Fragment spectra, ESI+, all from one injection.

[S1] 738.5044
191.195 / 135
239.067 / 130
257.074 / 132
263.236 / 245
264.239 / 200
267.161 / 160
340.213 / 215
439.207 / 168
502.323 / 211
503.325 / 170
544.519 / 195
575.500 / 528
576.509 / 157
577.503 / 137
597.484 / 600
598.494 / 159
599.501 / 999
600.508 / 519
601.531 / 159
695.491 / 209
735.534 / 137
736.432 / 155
Tentatively the lipid PE 34:2 (C39H74NO8P, [M+Na]+). Another ion of the same compound would help confirm this. (p = 0.69). RT = 505 s.
Annotated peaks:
  267.161 = C18H21NO+•
  340.213 = C18H30NO5+
  439.207 = C20H35NNaO6P+•
  503.325 = C28H49NaO4P+
  575.500 = C35H68NaO4+
  597.484 = C37H66NaO4+
  599.501 = C37H68NaO4+
  601.531 = C36H74O4P+

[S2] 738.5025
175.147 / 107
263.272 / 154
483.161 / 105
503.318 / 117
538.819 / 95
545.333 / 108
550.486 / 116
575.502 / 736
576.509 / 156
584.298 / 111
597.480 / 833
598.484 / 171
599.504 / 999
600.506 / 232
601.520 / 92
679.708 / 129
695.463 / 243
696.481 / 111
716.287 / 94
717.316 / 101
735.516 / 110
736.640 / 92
C39H74NNaO8P+; most likely C39H74NO8P as [M+Na]+. No structure assigned. Class: Glycerophospholipids. (p = 0.74). RT = 507 s.
Annotated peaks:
  175.147 = C13H19+
  695.463 = C37H69NaO8P+ (loss of C2H5N)

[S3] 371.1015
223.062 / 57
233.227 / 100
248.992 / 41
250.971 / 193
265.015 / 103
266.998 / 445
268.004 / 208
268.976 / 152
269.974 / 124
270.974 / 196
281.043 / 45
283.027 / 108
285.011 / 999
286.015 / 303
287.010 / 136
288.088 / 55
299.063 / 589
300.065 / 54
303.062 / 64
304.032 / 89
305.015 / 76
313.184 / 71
Likely siloxane background ion. (p = 0.95). RT = 509 s

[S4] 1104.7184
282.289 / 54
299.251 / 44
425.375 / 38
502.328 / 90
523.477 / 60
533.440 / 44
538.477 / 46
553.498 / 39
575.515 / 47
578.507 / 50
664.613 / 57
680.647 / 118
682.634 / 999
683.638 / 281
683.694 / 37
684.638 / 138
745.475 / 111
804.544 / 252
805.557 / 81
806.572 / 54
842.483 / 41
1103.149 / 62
Best ion formula, uncertain: C54H107NO19P+. A better scan would help confirm this. (p = 0.72). RT = 512 s.
Annotated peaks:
  502.328 = C26H49NO6P+
  682.634 = C42H84NO5+
  684.638 = C42H87NO3P+
  804.544 = C42H78NO13+
  805.557 = C43H82O11P+
  806.572 = C39H85NO13P+
  842.483 = C36H77NO18P+
Chance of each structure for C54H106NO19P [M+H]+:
  MIPC-D (C24), CCCCCCCCCCCCCCCCCCCCCC(O)C(O)C(=O)NC(COP(=O)(O)OC1C(O)C(O)C(O)C(O)C1OC1OC(CO)C(O)C(O)C1O)C(O)C(O)CCCCCCCCCCCCCC 0.24
  not listed 0.76

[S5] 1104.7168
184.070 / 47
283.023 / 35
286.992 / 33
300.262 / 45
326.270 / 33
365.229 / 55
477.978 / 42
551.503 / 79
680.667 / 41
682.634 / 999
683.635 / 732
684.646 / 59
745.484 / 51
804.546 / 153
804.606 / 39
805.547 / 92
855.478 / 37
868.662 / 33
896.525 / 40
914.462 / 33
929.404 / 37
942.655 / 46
C54H107NO19P+; most likely C54H106NO19P as [M+H]+. No structure assigned. (p = 0.74). RT = 513 s.
Annotated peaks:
  682.634 = C42H84NO5+
  684.646 = C42H86NO5+
  745.484 = C36H74O13P+
  804.546 = C42H78NO13+
Chance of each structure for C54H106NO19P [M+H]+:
  MIPC-D (C24), CCCCCCCCCCCCCCCCCCCCCC(O)C(O)C(=O)NC(COP(=O)(O)OC1C(O)C(O)C(O)C(O)C1OC1OC(CO)C(O)C(O)C1O)C(O)C(O)CCCCCCCCCCCCCC 0.38
  not listed 0.62

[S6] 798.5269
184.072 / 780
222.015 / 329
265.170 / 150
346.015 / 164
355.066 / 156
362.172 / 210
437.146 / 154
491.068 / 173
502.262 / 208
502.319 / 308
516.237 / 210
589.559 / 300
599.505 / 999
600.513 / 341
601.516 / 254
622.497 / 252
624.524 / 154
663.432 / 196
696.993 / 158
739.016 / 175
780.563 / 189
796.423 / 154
Best ion formula, uncertain: C43H77NO10P+. (p = 0.78). RT = 516 s.
Annotated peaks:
  184.072 = C9H12O4+•
  222.015 = C6H9NO6P+
  362.172 = C16H29NO6P+
  502.319 = C30H47O4P+•
  516.237 = C24H39NO9P+
  589.559 = C42H71N+•
  599.505 = C39H67O4+
  601.516 = C39H69O4+
  622.497 = C37H69NO4P+

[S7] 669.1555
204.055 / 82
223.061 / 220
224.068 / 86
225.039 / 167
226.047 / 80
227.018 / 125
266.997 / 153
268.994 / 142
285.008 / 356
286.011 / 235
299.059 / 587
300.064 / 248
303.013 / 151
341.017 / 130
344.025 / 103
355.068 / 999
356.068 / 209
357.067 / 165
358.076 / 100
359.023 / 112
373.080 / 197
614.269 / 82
Likely siloxane background ion. (p = 0.95). RT = 524 s

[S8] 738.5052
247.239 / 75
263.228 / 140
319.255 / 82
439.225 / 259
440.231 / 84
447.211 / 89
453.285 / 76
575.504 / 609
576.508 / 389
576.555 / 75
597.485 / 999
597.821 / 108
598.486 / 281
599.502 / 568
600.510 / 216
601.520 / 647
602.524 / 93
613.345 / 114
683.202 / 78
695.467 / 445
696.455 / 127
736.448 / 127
Best ion formula, uncertain: C41H73NO8P+. Class: Glycerophospholipids. (p = 0.74). RT = 524 s.
Annotated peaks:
  439.225 = C23H36O6P+
  575.504 = C37H67O4+
  599.502 = C39H67O4+
  601.520 = C39H69O4+
  695.467 = C39H68O8P+ (loss of C2H5N)

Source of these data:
Instrument: maXis
Run details: method: C18 reversed phase, ESI, maXis Q-TOF; run type: blank
Project: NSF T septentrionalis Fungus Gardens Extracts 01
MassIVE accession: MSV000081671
